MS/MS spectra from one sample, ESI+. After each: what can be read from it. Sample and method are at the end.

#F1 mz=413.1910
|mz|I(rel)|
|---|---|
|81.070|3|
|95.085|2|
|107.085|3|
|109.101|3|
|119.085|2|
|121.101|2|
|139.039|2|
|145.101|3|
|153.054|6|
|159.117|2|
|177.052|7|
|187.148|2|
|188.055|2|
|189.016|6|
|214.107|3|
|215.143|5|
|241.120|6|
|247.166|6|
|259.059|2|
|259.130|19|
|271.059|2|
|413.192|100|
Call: Likely formula C22H30O6 ([M+Na]+, ion C22H30NaO6+). This scan alone may not settle the call. Confidence 0.88. Observed at 267 s.
Peak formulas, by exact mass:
- m/z 81.070 C6H9+
- m/z 95.085 C7H11+
- m/z 107.085 C8H11+
- m/z 109.101 C8H13+
- m/z 119.085 C9H11+
- m/z 139.039 C7H7O3+
- m/z 145.101 C11H13+
- m/z 153.054 C8H9O3+
- m/z 159.117 C12H15+
- m/z 177.052 C8H10NaO3+
- m/z 187.148 C14H19+
- m/z 189.016 C8H6NaO4+
- m/z 215.143 C15H19O+
- m/z 241.120 C14H18NaO2+
- m/z 247.166 C14H24NaO2+
- m/z 259.059 C14H11O5+
- m/z 259.130 C14H20NaO3+
- m/z 413.192 C22H30NaO6+ precursor

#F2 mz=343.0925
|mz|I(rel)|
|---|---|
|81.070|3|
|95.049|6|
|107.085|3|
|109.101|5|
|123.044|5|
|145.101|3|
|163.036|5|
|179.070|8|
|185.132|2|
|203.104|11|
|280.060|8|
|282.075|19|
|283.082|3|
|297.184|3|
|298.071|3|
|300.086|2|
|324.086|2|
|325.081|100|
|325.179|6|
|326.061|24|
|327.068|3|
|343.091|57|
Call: Best ion formula, uncertain: C17H15N2O6+. Confidence 0.76. Observed at 267 s.
Peak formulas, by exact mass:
- m/z 95.049 C6H7O+
- m/z 123.044 C7H7O2+
- m/z 179.070 C10H11O3+
- m/z 280.060 C16H10NO4+
- m/z 282.075 C16H12NO4+
- m/z 325.081 C17H13N2O5+
- m/z 343.091 C17H15N2O6+ precursor

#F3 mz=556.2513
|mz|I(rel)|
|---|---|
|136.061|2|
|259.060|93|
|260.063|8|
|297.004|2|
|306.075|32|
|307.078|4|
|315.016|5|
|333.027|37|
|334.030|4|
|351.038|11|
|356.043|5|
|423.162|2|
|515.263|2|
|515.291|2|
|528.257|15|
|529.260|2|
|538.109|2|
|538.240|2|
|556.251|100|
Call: Best ion formula, uncertain: C29H35N5NaO5+. Confidence 0.51. Observed at 267 s.
Peak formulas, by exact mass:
- m/z 259.060 C14H11O5+
- m/z 528.257 C28H35N5NaO4+
- m/z 556.251 C29H35N5NaO5+ precursor

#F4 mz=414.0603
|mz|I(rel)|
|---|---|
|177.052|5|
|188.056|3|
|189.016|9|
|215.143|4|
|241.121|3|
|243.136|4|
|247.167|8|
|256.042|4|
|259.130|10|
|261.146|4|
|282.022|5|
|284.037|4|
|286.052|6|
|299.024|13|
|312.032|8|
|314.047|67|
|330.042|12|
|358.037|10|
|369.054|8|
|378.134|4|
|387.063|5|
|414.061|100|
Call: Likely formula C18H17NO7S ([M+Na]+, ion C18H17NNaO7S+). This ion alone may not settle the call. Confidence 0.72. Observed at 269 s.
Peak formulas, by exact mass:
- m/z 177.052 C8H10NaO3+
- m/z 188.056 C7H10NO5+
- m/z 189.016 C8H6NaO4+
- m/z 282.022 C15H8NO3S+
- m/z 284.037 C15H10NO3S+
- m/z 286.052 C15H12NO3S+
- m/z 299.024 C15H9NO4S+•
- m/z 312.032 C16H10NO4S+
- m/z 314.047 C16H12NO4S+
- m/z 330.042 C16H12NO5S+
- m/z 358.037 C17H12NO6S+
- m/z 414.061 C18H17NNaO7S+ precursor

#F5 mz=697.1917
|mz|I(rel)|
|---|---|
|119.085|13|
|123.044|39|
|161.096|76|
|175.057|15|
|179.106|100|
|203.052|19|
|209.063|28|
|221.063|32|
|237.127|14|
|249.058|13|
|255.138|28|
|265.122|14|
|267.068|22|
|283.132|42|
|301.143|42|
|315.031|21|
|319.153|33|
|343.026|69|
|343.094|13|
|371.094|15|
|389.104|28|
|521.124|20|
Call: By mass alone: 123.044 C7H7O2+, 119.085 C9H11+. Formula candidates: C29H38NaO18+ 0.11. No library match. Observed at 267 s.

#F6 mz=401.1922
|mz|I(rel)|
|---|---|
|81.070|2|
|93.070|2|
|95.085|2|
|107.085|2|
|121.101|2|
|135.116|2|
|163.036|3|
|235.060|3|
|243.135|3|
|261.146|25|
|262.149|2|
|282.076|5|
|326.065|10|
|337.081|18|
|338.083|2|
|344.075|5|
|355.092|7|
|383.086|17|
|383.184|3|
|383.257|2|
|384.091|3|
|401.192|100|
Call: Likely formula C21H30O6 ([M+Na]+, ion C21H30NaO6+). Observed at 269 s.

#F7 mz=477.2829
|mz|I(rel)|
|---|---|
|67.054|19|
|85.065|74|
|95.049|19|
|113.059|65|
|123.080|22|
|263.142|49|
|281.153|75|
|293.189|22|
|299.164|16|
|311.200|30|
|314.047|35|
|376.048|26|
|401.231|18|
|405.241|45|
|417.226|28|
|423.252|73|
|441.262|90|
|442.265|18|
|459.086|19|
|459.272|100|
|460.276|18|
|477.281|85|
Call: Likely formula C27H40O7 ([M+H]+, ion C27H41O7+). Confidence 0.77. Observed at 268 s.
Peak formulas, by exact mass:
- m/z 67.054 C5H7+
- m/z 85.065 C5H9O+
- m/z 95.049 C6H7O+
- m/z 113.059 C6H9O2+
- m/z 123.080 C8H11O+
- m/z 299.164 C19H23O3+
- m/z 311.200 C21H27O2+
- m/z 401.231 C24H33O5+
- m/z 405.241 C27H33O3+
- m/z 417.226 C24H33O6+
- m/z 423.252 C27H35O4+
- m/z 441.262 C27H37O5+
- m/z 459.272 C27H39O6+
- m/z 477.281 C27H41O7+ precursor

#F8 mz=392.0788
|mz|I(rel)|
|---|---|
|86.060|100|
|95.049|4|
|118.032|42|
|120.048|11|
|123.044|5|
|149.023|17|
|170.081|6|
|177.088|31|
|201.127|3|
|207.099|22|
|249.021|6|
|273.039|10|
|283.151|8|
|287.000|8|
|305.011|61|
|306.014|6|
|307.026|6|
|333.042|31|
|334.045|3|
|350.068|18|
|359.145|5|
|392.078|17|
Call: Likely formula C18H17NO7S ([M+H]+, ion C18H18NO7S+). Confidence 0.76. Observed at 267 s.
Peak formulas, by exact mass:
- m/z 86.060 C4H8NO+
- m/z 118.032 C4H8NOS+
- m/z 120.048 C4H10NOS+
- m/z 123.044 C7H7O2+
- m/z 149.023 C8H5O3+
- m/z 170.081 C8H12NO3+
- m/z 249.021 C12H9O4S+
- m/z 273.039 C14H9O6+
- m/z 305.011 C14H9O6S+
- m/z 307.026 C14H11O6S+
- m/z 333.042 C16H13O6S+
- m/z 350.068 C16H16NO6S+
- m/z 392.078 C18H18NO7S+ precursor

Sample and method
Organism: Alternaria
Acquired on: Q Exactive
Method: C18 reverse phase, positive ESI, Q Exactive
Time: 3 weeks
Extract: ethyl acetate
Material: fungal culture extract
Dataset: Chemical and Genetic Fungal Diversity
Tags: LCMS, ALTERNARIA
